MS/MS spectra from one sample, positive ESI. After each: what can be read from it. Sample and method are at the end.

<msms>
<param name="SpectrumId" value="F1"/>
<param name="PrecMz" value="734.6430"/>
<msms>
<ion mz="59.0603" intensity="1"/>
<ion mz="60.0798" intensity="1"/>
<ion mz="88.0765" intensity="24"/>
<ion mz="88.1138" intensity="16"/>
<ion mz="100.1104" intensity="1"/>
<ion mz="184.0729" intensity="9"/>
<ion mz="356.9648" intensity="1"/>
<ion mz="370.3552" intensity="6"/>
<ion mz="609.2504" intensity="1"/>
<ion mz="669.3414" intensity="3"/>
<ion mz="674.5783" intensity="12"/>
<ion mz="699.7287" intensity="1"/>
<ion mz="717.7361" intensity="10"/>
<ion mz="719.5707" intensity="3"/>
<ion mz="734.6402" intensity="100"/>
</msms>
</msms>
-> By mass alone: 88.0765 C4H10NO+, 59.0603 C2H7N2+. Formula: undetermined. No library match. RT 10.5 min.

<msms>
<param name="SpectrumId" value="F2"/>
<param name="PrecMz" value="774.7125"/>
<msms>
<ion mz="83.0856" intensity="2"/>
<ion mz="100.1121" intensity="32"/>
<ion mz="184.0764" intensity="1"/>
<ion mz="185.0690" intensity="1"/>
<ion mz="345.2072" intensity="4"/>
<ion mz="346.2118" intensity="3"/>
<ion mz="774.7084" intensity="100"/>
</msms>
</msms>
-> By mass alone: 100.1121 C6H14N+, 83.0856 C6H11+. Formula: undetermined. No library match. RT 10.8 min.

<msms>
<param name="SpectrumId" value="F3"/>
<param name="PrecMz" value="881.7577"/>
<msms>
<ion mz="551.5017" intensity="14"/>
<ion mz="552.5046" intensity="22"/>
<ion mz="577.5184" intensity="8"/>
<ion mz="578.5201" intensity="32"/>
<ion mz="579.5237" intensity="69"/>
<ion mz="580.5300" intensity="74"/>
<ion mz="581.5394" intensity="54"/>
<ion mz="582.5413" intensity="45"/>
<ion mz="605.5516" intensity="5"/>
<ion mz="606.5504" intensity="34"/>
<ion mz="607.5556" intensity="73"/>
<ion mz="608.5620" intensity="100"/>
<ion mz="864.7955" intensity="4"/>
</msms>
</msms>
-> Tentative composition C55H102NaO6+. This ion alone may not settle the call. RT 10.8 min.

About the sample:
Organism or sample type: Homo sapiens
Sample: method: reversed-phase LC-MS, positive mode, QTOF; material: plasma; treatment: peak exercise; clinical group: healthy control
Study: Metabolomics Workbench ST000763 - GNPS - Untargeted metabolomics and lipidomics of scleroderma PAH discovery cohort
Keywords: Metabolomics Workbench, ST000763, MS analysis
